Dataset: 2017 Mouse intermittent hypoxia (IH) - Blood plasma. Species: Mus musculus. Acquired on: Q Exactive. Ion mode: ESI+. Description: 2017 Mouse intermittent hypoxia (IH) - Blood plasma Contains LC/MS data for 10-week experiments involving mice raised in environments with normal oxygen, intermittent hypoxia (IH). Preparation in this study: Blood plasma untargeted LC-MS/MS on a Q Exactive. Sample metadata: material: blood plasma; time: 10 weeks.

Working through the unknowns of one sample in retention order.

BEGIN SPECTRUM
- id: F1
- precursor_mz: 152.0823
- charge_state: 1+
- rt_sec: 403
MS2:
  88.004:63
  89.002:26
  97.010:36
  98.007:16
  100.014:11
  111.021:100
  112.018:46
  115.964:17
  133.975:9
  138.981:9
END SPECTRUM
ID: Ion formula probably C7H10N3O+. Possibly formed in the source. Much of the strong signal is not assigned to this ion.

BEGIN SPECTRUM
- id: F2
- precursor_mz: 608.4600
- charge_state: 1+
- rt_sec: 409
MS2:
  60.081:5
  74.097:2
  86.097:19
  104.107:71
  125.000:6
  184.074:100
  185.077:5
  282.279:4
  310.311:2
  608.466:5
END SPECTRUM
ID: Fragments with one fitting formula: 104.107 C5H14NO+, 86.097 C5H12N+. Formula: undetermined. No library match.

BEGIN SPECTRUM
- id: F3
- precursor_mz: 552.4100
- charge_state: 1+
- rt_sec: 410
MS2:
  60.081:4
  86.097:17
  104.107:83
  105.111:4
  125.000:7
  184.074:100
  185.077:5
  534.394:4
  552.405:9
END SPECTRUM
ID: Fragments with one fitting formula: 104.107 C5H14NO+, 86.097 C5H12N+. Formula: undetermined. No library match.

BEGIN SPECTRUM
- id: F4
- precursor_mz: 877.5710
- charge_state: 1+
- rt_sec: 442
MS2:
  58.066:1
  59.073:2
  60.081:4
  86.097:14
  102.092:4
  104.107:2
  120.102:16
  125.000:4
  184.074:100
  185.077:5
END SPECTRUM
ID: Fragments with one fitting formula: 120.102 C5H14NO2+, 86.097 C5H12N+. Formula: undetermined. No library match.

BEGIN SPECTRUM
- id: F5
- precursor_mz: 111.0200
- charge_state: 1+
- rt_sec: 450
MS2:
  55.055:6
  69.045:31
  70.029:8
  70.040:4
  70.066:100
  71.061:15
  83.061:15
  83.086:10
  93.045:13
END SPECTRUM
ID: Formula: undetermined. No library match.

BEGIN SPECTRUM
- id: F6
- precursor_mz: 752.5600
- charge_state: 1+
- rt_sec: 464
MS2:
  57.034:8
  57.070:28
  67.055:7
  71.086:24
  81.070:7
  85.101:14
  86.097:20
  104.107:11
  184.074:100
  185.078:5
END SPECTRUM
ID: Ion formula probably C43H79NO7P+. Likely class: Glycerophospholipids. Estimated probability 0.77.
Annotated peaks: 57.034 C3H5O+; 57.070 C4H9+; 67.055 C5H7+; 71.086 C5H11+; 81.070 C6H9+; 85.101 C6H13+; 86.097 C5H12N+; 104.107 C5H14NO+; 184.074 C5H15NO4P+

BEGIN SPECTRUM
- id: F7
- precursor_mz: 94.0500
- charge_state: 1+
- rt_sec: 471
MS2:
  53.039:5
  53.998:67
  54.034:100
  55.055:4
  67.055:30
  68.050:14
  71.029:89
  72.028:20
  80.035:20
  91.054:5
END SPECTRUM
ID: Ion formula probably C2H8NO3+. This ion alone may not settle the call.

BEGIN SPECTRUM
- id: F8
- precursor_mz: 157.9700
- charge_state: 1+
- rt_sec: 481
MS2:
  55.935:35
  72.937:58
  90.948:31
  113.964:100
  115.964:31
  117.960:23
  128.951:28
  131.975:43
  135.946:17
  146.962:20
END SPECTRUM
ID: Likely inorganic or metal-containing ion. Estimated probability 0.80.

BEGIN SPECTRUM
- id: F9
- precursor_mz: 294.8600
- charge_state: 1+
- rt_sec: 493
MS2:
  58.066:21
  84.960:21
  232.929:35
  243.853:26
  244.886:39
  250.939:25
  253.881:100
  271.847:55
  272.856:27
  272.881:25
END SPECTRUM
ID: Likely inorganic or metal-containing ion. Estimated probability 0.80.

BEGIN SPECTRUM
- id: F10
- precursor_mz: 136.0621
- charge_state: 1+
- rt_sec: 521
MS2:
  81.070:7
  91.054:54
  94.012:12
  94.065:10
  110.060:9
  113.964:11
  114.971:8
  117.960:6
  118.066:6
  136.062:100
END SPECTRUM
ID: Ion formula probably C5H6N5+.

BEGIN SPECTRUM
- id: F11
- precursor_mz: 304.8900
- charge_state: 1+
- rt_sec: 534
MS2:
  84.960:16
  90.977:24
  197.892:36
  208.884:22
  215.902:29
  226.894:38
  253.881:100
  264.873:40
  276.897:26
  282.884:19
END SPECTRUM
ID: Likely inorganic or metal-containing ion. Estimated probability 0.80.

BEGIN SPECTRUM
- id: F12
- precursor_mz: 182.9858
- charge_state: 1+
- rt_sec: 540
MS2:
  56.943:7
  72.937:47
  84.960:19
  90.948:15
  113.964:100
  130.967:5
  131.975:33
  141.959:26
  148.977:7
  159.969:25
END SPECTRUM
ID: Likely inorganic or metal-containing ion. Estimated probability 0.80.
